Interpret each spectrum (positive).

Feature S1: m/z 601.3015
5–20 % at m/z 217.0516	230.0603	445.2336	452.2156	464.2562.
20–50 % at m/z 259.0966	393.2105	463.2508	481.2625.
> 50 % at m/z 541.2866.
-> Tentative composition C33H45O10+. tR 4.0 min.
Peak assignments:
- 481.2625: C29H37O6+
- 259.0966: C15H15O4+
- 217.0516: C12H9O4+

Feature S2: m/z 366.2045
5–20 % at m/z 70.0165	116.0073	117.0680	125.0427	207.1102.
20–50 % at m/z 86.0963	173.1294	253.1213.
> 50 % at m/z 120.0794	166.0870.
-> Likely formula C18H27N3O5 ([M+H]+, ion C18H28N3O5+). Class: Polypeptides. tR 2.1 min.
Structure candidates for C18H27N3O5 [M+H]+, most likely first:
- 21% Leu-Ser-Phe, CC(C)CC(N)C(=O)NC(CO)C(=O)NC(Cc1ccccc1)C(=O)O
- 9% Ile-Ser-Phe, CCC(C)C(N)C(=O)NC(CO)C(=O)NC(Cc1ccccc1)C(=O)O
- 70% none of these
Peak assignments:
- 173.1294: C8H17N2O2+
- 166.0870: C9H12NO2+
- 120.0794: C8H10N+
- 117.0680: C9H9+
- 86.0963: C5H12N+

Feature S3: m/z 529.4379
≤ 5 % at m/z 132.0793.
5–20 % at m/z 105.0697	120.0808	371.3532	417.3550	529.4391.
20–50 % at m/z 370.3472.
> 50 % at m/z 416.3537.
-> Tentative composition C33H57N2O3+. Class: Carboxylic acids and derivatives. tR 5.4 min.
Peak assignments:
- 529.4391: C33H57N2O3+ precursor
- 416.3537: C27H46NO2+
- 370.3472: C26H44N+
- 132.0793: C9H10N+
- 120.0808: C8H10N+
- 105.0697: C8H9+

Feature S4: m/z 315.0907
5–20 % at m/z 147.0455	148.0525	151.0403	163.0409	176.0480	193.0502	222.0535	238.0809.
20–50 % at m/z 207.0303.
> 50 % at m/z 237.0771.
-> Tentative composition C10H19O11+. May be an in-source fragment. Some main peaks are unassigned, so the spectrum may be mixed. tR 2.6 min.

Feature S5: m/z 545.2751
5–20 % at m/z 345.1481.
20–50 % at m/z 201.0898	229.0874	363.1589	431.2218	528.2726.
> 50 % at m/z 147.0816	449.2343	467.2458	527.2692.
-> Tentative composition C30H41O9+. tR 3.5 min.
Peak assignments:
- 527.2692: C30H39O8+ loss of H2O
- 467.2458: C28H35O6+ loss of C2H6O3
- 449.2343: C28H33O5+ loss of C2H8O4
- 431.2218: C28H31O4+
- 229.0874: C14H13O3+
- 201.0898: C13H13O2+
- 147.0816: C10H11O+

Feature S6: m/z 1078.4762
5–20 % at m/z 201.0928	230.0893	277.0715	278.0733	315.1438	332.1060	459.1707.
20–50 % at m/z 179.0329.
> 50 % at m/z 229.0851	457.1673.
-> [2M+NH4]+ of C28H34O10; best candidate, uncertain: Gomisin D, COc1cc2c(c(OC)c1OC)-c1c3cc4c(c1OCC(C)C(C)(O)C(=O)OC2C(C)(O)C(C)C3)OCO4. Another ion of the same compound would help confirm this. tR 3.5 min.
Peak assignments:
- 332.1060: C24H14NO+
- 315.1438: C15H23O7+
- 278.0733: C6H16NO11+
- 277.0715: C14H13O6+
- 229.0851: C14H13O3+
- 201.0928: C13H13O2+
- 179.0329: C9H7O4+

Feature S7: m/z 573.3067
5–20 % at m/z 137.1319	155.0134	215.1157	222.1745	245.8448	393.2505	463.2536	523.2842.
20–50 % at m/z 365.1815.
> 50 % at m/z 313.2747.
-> Tentatively the lipid LPI 16:0 (C25H49O12P, [M+H]+). tR 3.7 min.
Peak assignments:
- 523.2842: C21H48O12P+ loss of C4H2
- 393.2505: C19H37O8+
- 365.1815: C16H29O9+
- 313.2747: C19H37O3+
- 137.1319: C10H17+

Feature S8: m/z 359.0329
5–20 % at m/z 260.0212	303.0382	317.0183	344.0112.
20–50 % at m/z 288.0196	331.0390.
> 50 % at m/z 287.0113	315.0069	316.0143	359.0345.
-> Likely formula C18H11ClO6 ([M+H]+, ion C18H12ClO6+). Class: Benzopyrans. tR 4.0 min.
Structure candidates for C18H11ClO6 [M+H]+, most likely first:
- 31% COc1c(Cl)ccc2oc3cc4c(c(O)c3c(=O)c12)C1C=COC1O4
- 69% none of these
Peak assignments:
- 359.0345: C18H12ClO6+ precursor
- 331.0390: C17H12ClO5+ loss of CO
- 315.0069: C16H8ClO5+ loss of C2H4O
- 287.0113: C15H8ClO4+ loss of C3H4O2

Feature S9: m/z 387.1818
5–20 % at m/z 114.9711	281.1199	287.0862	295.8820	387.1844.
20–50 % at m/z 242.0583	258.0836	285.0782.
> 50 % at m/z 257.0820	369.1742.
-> Tentative composition C22H27O6+. tR 3.9 min.
Structure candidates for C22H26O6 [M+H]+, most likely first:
- 36% Schisanhenol B, COc1cc2c(c(O)c1OC)-c1c(cc3c(c1OC)OCO3)CC(C)C(C)C2
- 9% (+)Gomisin-M2, COc1cc2c(c(OC)c1OC)-c1c(cc3c(c1O)OCO3)CC(C)C(C)C2
- 55% none of these
Peak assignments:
- 387.1844: C22H27O6+ precursor
- 285.0782: C16H13O5+
- 281.1199: C18H17O3+
- 257.0820: C15H13O4+

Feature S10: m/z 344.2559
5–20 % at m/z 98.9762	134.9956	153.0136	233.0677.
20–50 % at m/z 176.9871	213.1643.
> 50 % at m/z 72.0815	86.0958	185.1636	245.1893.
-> Likely formula C17H33N3O4 ([M+H]+, ion C17H34N3O4+). Class: Polypeptides. This scan alone may not settle the call. tR 2.1 min.
Peak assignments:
- 213.1643: C16H21+
- 185.1636: C10H21N2O+
- 86.0958: C5H12N+
- 72.0815: C4H10N+

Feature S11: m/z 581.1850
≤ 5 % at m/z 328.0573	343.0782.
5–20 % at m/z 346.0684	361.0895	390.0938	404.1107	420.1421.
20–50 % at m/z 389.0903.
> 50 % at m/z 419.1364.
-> [M+H]+ of C27H32O14; a weak lead is COc1ccc(-c2oc3c(OC)c(OC)c(OC)c(OC)c3c(=O)c2OC2OC(CO)C(O)C(O)C2O)cc1OC or something close to it. Class: Flavonoids. tR 2.7 min.
Structure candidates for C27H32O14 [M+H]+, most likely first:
- 12% COc1ccc(-c2oc3c(OC)c(OC)c(OC)c(OC)c3c(=O)c2OC2OC(CO)C(O)C(O)C2O)cc1OC
- 88% none of these
Peak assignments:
- 419.1364: C21H23O9+
- 361.0895: C18H17O8+

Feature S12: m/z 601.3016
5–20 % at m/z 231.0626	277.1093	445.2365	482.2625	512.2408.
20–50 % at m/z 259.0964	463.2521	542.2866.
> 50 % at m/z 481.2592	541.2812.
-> [M+H-H2O]+ of C33H46O11, probably CC=C(C)C(OC(C)=O)C(C)C1=C(OC)C(=O)C2=C(OC3(C)CCC4OC(C(C)(C)O)CC(OC(C)=O)C4(C)C3C2O)C1=O. Class: Oxocins. tR 3.5 min.
Structure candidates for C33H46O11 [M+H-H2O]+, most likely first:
- 89% CC=C(C)C(OC(C)=O)C(C)C1=C(OC)C(=O)C2=C(OC3(C)CCC4OC(C(C)(C)O)CC(OC(C)=O)C4(C)C3C2O)C1=O
- 11% none of these
Peak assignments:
- 541.2812: C31H41O8+ loss of C2H4O2
- 481.2592: C29H37O6+
- 277.1093: C15H17O5+
- 259.0964: C15H15O4+
- 231.0626: C13H11O4+

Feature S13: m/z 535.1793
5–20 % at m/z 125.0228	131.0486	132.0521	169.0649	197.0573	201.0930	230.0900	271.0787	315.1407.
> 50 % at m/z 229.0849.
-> Tentative composition C26H31O12+. tR 3.6 min.
Peak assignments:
- 315.1407: C15H23O7+
- 271.0787: C12H15O7+
- 229.0849: C14H13O3+
- 201.0930: C13H13O2+
- 169.0649: C12H9O+
- 131.0486: C9H7O+
- 125.0228: C6H5O3+

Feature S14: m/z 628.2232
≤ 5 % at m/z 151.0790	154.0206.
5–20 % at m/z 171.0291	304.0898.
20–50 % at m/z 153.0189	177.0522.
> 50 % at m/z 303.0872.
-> [M+NH4]+ of C28H34O15; probably Hesperidin, COc1ccc(C2CC(=O)c3c(O)cc(OC4OC(COC5OC(C)C(O)C(O)C5O)C(O)C(O)C4O)cc3O2)cc1O or a near isomer. tR 2.3 min.
Structure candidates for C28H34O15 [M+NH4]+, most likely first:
- 33% Hesperidin, COc1ccc(C2CC(=O)c3c(O)cc(OC4OC(COC5OC(C)C(O)C(O)C5O)C(O)C(O)C4O)cc3O2)cc1O
- 11% Neohesperidin, COc1ccc(C2CC(=O)c3c(O)cc(OC4OC(CO)C(O)C(O)C4OC4OC(C)C(O)C(O)C4O)cc3O2)cc1O
- 4% Clematin, COc1cc(C2CC(=O)c3c(O)cc(OC4OC(COC5OC(C)C(O)C(O)C5O)C(O)C(O)C4O)cc3O2)ccc1O
- 52% none of these
Peak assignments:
- 303.0872: C16H15O6+
- 171.0291: C7H7O5+
- 153.0189: C7H5O4+

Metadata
MS platform: Maxis II HD Bruker q-TOF
Study design: A spectral library of natural product standards from the NIH NGC collection, analysed by untargeted LC-MS/MS in positive ionization mode. Each run is a pooled well of pure compounds from a 96-well plate, so there are no experimental groups to compare.
Preparation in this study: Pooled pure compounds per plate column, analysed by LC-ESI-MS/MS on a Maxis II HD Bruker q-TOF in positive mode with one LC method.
Sample: run type: standard; material: pentanedioic acid
Dataset: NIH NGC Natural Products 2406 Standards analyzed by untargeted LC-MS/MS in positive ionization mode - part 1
